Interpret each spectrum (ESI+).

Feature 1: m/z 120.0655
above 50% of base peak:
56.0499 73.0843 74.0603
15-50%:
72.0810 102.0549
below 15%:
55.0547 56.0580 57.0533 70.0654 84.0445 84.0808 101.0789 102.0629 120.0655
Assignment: [M+H]+ of C4H9NO3; best candidate, uncertain: threonine, CC(O)C(N)C(=O)O. Class: Carboxylic acids and derivatives. Estimated probability 0.64. RT = 0.3 min.
Annotated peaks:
- 120.0655: C4H10NO3+ (precursor)
- 102.0549: C4H8NO2+ (H2O lost)
- 74.0603: C3H8NO+ (CH2O2 lost)
- 56.0499: C3H6N+ (CH2O2 + H2O lost)
Chance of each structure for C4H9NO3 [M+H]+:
- threonine, CC(O)C(N)C(=O)O (0.64)
- something else (0.36)

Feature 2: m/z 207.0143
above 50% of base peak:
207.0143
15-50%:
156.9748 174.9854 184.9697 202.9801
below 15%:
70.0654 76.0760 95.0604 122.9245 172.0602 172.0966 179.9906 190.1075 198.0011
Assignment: The ion is C5H9KN2NaO3+. This ion alone may not settle the call. Much of the strong signal is not assigned to this ion. RT = 0.3 min

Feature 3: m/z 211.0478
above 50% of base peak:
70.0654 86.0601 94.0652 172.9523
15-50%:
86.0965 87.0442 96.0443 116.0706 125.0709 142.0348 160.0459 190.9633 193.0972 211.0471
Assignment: [M+K]+ of C7H12N2O3; a weak lead is Glycyl-L-proline, NCC(=O)N1CCCC1C(=O)O or something close to it. This ion alone may not settle the call. Estimated probability 0.55. RT = 0.3 min.
Annotated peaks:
- 211.0471: C7H12KN2O3+ (precursor)
- 125.0709: C6H9N2O+ (CH3KO2 lost)
- 116.0706: C5H10NO2+ (C2H2KNO lost)
- 96.0443: C5H6NO+ (C2H6KNO2 lost)
- 94.0652: C6H8N+ (CH4KNO3 lost)
- 87.0442: C4H7O2+ (C3H5KN2O lost)
- 86.0965: C5H12N+ (C2KNO3 lost)
- 86.0601: C4H8NO+ (C3H4KNO2 lost)
- 70.0654: C4H8N+ (C3H4KNO3 lost)

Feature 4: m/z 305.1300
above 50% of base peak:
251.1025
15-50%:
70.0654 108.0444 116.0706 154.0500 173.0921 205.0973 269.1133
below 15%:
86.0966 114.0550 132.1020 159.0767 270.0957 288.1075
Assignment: Small ions: 159.0767 C6H11N2O3+, 132.1020 C6H14NO2+, 116.0706 C5H10NO2+, 114.0550 C5H8NO2+, 108.0444 C6H6NO+, 86.0966 C5H12N+, 70.0654 C4H8N+. No confident formula. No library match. RT = 0.3 min

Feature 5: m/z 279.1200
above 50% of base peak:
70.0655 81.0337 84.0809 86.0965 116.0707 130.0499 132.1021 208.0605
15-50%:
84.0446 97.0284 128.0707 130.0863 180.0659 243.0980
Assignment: Neutral losses: 2 H2O to 243.0980. Small ions: 132.1021 C6H14NO2+, 130.0863 C6H12NO2+, 130.0499 C5H8NO3+, 128.0707 C6H10NO2+, 116.0707 C5H10NO2+, 97.0284 C5H5O2+, 86.0965 C5H12N+, 84.0809 C5H10N+, 84.0446 C4H6NO+, 81.0337 C5H5O+, 70.0655 C4H8N+. No confident formula. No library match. RT = 0.3 min

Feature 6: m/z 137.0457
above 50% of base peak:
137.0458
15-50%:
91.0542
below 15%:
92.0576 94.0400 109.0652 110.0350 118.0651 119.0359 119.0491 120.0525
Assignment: The ion is C5H5N4O+. RT = 0.3 min

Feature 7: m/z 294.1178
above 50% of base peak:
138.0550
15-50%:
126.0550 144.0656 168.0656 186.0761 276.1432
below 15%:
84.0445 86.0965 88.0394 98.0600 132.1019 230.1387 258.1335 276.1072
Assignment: [M+H]+ of C11H19NO8; best candidate, uncertain: N-Acetylmuramic Acid, CC(=O)NC1C(O)OC(CO)C(O)C1OC(C)C(=O)O. Class: Organooxygen compounds. Estimated probability 0.62. RT = 0.4 min.
Annotated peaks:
- 276.1072: C11H18NO7+ (H2O lost)
- 186.0761: C8H12NO4+ (C3H8O4 lost)
- 168.0656: C8H10NO3+ (C3H10O5 lost)
- 144.0656: C6H10NO3+ (C5H10O5 lost)
- 138.0550: C7H8NO2+ (C4H12O6 lost)
- 132.1019: C6H14NO2+ (C5H6O6 lost)
- 126.0550: C6H8NO2+ (C5H12O6 lost)
- 98.0600: C5H8NO+ (C6H12O7 lost)
- 88.0394: C3H6NO2+
- 86.0965: C5H12N+
- 84.0445: C4H6NO+
Chance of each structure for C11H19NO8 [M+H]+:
- N-Acetylmuramic Acid, CC(=O)NC1C(O)OC(CO)C(O)C1OC(C)C(=O)O (0.69)
- something else (0.31)

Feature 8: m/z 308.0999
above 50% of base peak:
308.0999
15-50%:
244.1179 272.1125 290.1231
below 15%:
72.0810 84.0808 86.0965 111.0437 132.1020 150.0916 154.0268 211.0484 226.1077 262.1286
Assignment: Small ions: 150.0916 C9H12NO+, 132.1020 C6H14NO2+, 86.0965 C5H12N+, 84.0808 C5H10N+, 72.0810 C4H10N+. No confident formula. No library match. RT = 0.4 min

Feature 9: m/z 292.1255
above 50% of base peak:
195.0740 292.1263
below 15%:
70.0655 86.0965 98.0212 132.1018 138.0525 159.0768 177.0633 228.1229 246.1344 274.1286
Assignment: Small ions: 132.1018 C6H14NO2+, 86.0965 C5H12N+, 70.0655 C4H8N+. No confident formula. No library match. RT = 0.4 min

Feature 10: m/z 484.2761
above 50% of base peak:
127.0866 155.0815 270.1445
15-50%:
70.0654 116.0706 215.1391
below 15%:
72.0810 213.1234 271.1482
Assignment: Small ions: 155.0815 C7H11N2O2+, 127.0866 C6H11N2O+, 116.0706 C5H10NO2+, 72.0810 C4H10N+, 70.0654 C4H8N+. Ranked ion formulas (unconfirmed): C22H38N5O7+ (91% of fragment height). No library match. RT = 0.4 min

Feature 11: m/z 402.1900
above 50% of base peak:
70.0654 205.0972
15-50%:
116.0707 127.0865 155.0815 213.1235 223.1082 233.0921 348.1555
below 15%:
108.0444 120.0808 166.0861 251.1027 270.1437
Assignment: Small ions: 155.0815 C7H11N2O2+, 127.0865 C6H11N2O+, 120.0808 C8H10N+, 116.0707 C5H10NO2+, 108.0444 C6H6NO+, 70.0654 C4H8N+. No confident formula. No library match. RT = 0.4 min

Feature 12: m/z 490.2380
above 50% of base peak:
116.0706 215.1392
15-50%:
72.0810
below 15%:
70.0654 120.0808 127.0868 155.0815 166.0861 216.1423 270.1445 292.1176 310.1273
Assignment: Best ion formula, uncertain: C21H36N3O10+. Class: Carboxylic acids and derivatives. Estimated probability 0.71. RT = 0.5 min.
Annotated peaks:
- 310.1273: C15H20NO6+ (C6H16N2O4 lost)
- 215.1392: C10H19N2O3+
- 166.0861: C9H12NO2+
- 155.0815: C7H11N2O2+
- 127.0868: C6H11N2O+
- 120.0808: C8H10N+
- 116.0706: C5H10NO2+
- 72.0810: C4H10N+
- 70.0654: C4H8N+

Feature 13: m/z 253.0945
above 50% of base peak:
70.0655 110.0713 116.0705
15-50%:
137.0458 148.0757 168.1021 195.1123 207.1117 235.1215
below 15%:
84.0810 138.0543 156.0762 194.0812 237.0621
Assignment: Best ion formula, uncertain: C10H18KN2O3+. This ion alone may not settle the call. Estimated probability 0.83. RT = 0.5 min.
Annotated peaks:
- 195.1123: C10H15N2O2+ (H3KO lost)
- 168.1021: C9H14NO2+ (CH4KNO lost)
- 148.0757: C9H10NO+ (CH8KNO2 lost)
- 138.0543: C7H8NO2+ (C3H10KNO lost)
- 116.0705: C5H10NO2+ (C5H8KNO lost)
- 84.0810: C5H10N+ (C5H8KNO3 lost)
- 70.0655: C4H8N+ (C6H10KNO3 lost)

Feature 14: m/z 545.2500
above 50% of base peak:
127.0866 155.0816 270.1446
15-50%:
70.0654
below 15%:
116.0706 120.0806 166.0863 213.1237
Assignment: Best ion formula, uncertain: C29H33N6O5+. Estimated probability 0.72. RT = 0.5 min.
Annotated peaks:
- 270.1446: C12H20N3O4+
- 213.1237: C10H17N2O3+
- 166.0863: C9H12NO2+
- 155.0816: C7H11N2O2+
- 127.0866: C6H11N2O+
- 120.0806: C8H10N+
- 116.0706: C5H10NO2+
- 70.0654: C4H8N+
Chance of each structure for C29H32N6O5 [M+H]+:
- NCC(=O)N1CCCC1C(=O)NC(Cc1c[nH]c2ccccc12)C(=O)NC(Cc1c[nH]c2ccccc12)C(=O)O (in silico) (0.14)
- something else (0.86)

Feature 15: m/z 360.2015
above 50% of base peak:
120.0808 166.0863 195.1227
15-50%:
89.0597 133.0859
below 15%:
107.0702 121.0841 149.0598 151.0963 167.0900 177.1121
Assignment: Ranked ion formulas (unconfirmed): C17H30NO7+ (87% of fragment height). If C17H30NO7+: fragment formulas: 195.1227 C8H19O5+, 177.1121 C8H17O4+, 166.0863 C9H12NO2+, 133.0859 C6H13O3+, 89.0597 C4H9O2+. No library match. RT = 0.5 min

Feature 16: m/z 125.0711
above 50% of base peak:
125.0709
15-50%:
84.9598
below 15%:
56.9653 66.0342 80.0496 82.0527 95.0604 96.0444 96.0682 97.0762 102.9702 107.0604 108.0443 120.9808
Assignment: Ion C6H9N2O+, likely [M+H]+ of C6H8N2O; structure open. RT = 0.5 min

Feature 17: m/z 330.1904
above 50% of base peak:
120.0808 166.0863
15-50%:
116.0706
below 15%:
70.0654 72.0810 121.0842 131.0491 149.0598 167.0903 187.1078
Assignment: Small ions: 120.0808 C8H10N+, 116.0706 C5H10NO2+, 70.0654 C4H8N+. Ranked ion formulas (unconfirmed): C16H28NO6+ (78% of fragment height). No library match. RT = 0.5 min

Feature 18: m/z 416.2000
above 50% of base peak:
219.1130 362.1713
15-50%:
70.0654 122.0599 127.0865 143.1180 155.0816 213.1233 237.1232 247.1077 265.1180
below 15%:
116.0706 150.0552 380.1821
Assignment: Small ions: 155.0816 C7H11N2O2+, 143.1180 C7H15N2O+, 127.0865 C6H11N2O+, 122.0599 C7H8NO+, 116.0706 C5H10NO2+, 70.0654 C4H8N+. No confident formula. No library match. RT = 0.5 min

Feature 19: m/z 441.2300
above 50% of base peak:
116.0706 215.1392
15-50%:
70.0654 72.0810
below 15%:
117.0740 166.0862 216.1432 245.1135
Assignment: Small ions: 116.0706 C5H10NO2+, 72.0810 C4H10N+, 70.0654 C4H8N+. No confident formula. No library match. RT = 0.5 min

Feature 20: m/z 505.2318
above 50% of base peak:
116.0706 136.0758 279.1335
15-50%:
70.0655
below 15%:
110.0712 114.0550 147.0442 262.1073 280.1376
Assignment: Ion C24H33N4O8+, likely [M+H]+ of C24H32N4O8; structure open. Estimated probability 0.88. RT = 0.6 min.
Annotated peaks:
- 279.1335: C14H19N2O4+
- 262.1073: C14H16NO4+
- 147.0442: C9H7O2+
- 136.0758: C8H10NO+
- 116.0706: C5H10NO2+
- 114.0550: C5H8NO2+
- 110.0712: C5H8N3+
- 70.0655: C4H8N+

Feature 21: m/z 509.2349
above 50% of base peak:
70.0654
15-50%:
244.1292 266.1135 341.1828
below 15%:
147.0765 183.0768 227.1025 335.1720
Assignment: Small ions: 147.0765 C5H11N2O3+, 70.0654 C4H8N+. No confident formula. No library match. RT = 0.6 min

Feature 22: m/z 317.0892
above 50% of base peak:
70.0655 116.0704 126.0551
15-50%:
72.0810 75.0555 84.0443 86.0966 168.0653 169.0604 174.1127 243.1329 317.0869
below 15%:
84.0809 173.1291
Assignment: [M+K]+ of C14H18N2O4; a weak lead is tyrosyl-proline, NC(Cc1ccc(O)cc1)C(=O)N1CCCC1C(=O)O or something close to it. Class: Carboxylic acids and derivatives. This ion alone may not settle the call. Estimated probability 0.69. RT = 0.6 min.
Annotated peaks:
- 317.0869: C14H18KN2O4+ (precursor)
- 174.1127: C8H16NO3+ (C6H2KNO lost)
- 169.0604: C7H9N2O3+ (C7H9KO lost)
- 168.0653: C8H10NO3+ (C6H8KNO lost)
- 126.0551: C6H8NO2+ (C8H10KNO2 lost)
- 116.0704: C5H10NO2+
- 86.0966: C5H12N+
- 84.0809: C5H10N+
- 84.0443: C4H6NO+
- 75.0555: C2H7N2O+
- 72.0810: C4H10N+
- 70.0655: C4H8N+

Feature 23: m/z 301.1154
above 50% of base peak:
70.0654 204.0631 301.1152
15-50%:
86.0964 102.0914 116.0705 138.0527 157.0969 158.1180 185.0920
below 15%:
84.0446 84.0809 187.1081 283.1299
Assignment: Ion C14H18N2NaO4+, likely [M+Na]+ of C14H18N2O4; structure open. Class: Carboxylic acids and derivatives. A better scan would help confirm this. Estimated probability 0.75. RT = 0.6 min.
Annotated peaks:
- 301.1152: C14H18N2NaO4+ (precursor)
- 204.0631: C9H11NNaO3+ (C5H7NO lost)
- 187.1081: C8H15N2O3+ (C6H3NaO lost)
- 185.0920: C8H13N2O3+ (C6H5NaO lost)
- 158.1180: C8H16NO2+ (C6H2NNaO2 lost)
- 157.0969: C7H13N2O2+ (C7H5NaO2 lost)
- 138.0527: C5H9NNaO2+ (C9H9NO2 lost)
- 116.0705: C5H10NO2+ (C9H8NNaO2 lost)
- 102.0914: C5H12NO+ (C9H6NNaO3 lost)
- 86.0964: C5H12N+
- 84.0809: C5H10N+
- 84.0446: C4H6NO+
- 70.0654: C4H8N+
Chance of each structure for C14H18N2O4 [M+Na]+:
- prolyltyrosine, O=C(O)C(Cc1ccc(O)cc1)NC(=O)C1CCCN1 (0.35)
- tyrosyl-proline, NC(Cc1ccc(O)cc1)C(=O)N1CCCC1C(=O)O (0.03)
- something else (0.62)

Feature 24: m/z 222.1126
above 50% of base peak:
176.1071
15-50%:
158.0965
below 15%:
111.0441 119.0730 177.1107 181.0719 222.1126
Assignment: [M+H]+ of C12H15NO3; best candidate, uncertain: 2-(2-oxopropylamino)-3-phenylpropanoic acid, CC(=O)CNC(Cc1ccccc1)C(=O)O. Estimated probability 0.54. RT = 0.6 min.
Annotated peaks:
- 222.1126: C12H16NO3+ (precursor)
- 176.1071: C11H14NO+ (CH2O2 lost)
- 158.0965: C11H12N+ (CH2O2 + H2O lost)
- 111.0441: C6H7O2+ (C6H9NO lost)
Chance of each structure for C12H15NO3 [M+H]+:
- 2-(2-oxopropylamino)-3-phenylpropanoic acid, CC(=O)CNC(Cc1ccccc1)C(=O)O (0.54)
- something else (0.46)

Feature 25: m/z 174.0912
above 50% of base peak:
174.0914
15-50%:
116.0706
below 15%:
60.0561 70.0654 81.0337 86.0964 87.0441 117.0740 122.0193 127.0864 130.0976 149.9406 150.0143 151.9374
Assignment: Best ion formula, uncertain: C11H12NO+. The call may need more than this one scan. RT = 0.6 min

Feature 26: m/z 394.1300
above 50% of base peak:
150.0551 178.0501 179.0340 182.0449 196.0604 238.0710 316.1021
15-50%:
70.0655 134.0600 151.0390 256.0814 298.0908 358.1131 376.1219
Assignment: Small ions: 70.0655 C4H8N+. Ranked ion formulas (unconfirmed): C13H25NNaO11+ (95% of fragment height). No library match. RT = 0.6 min

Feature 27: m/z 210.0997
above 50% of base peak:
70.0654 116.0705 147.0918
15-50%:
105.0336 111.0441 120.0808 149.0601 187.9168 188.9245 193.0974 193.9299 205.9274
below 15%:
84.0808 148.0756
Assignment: Small ions: 147.0918 C9H11N2+, 120.0808 C8H10N+, 116.0705 C5H10NO2+, 84.0808 C5H10N+, 70.0654 C4H8N+. No confident formula. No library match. RT = 0.7 min

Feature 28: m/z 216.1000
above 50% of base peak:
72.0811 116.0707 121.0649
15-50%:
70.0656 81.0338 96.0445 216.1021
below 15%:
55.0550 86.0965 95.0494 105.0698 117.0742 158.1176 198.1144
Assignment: Ion C13H14NO2+, likely [M+H]+ of C13H13NO2; structure open. Estimated probability 0.81. RT = 0.8 min.
Annotated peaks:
- 216.1021: C13H14NO2+ (precursor)
- 121.0649: C8H9O+ (C5H5NO lost)
- 116.0707: C5H10NO2+ (C8H4 lost)
- 96.0445: C5H6NO+ (C8H8O lost)
- 81.0338: C5H5O+ (C8H9NO lost)
- 70.0656: C4H8N+ (C9H6O2 lost)

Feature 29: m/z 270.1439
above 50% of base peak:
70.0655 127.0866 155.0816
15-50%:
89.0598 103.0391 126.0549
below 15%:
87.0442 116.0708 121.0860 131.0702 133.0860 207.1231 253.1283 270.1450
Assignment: Likely Gly-Pro-Pro, NCC(=O)N1CCCC1C(=O)N1CCCC1C(=O)O or a close isomer (C12H19N3O4, [M+H]+). Class: Polypeptides. Estimated probability 0.78. RT = 0.8 min.
Annotated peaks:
- 270.1450: C12H20N3O4+ (precursor)
- 155.0816: C7H11N2O2+ (C5H9NO2 lost)
- 133.0860: C6H13O3+ (C6H7N3O lost)
- 131.0702: C6H11O3+ (C6H9N3O lost)
- 127.0866: C6H11N2O+ (C6H9NO3 lost)
- 126.0549: C6H8NO2+ (C6H12N2O2 lost)
- 121.0860: C5H13O3+ (C7H7N3O lost)
- 116.0708: C5H10NO2+ (C7H10N2O2 lost)
- 103.0391: C4H7O3+ (C8H13N3O lost)
- 89.0598: C4H9O2+ (C8H11N3O2 lost)
- 87.0442: C4H7O2+ (C8H13N3O2 lost)
- 70.0655: C4H8N+
Chance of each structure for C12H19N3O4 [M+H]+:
- Gly-Pro-Pro, NCC(=O)N1CCCC1C(=O)N1CCCC1C(=O)O (0.78)
- something else (0.22)

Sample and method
Source: Homo sapiens
Mass spectrometer: Q Exactive
Preparation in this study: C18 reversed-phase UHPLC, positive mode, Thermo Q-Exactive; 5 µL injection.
Sample: method: C18 reversed-phase, positive mode, Q Exactive; time: 12:00
Study: SEED - - part 1 Jan 2018
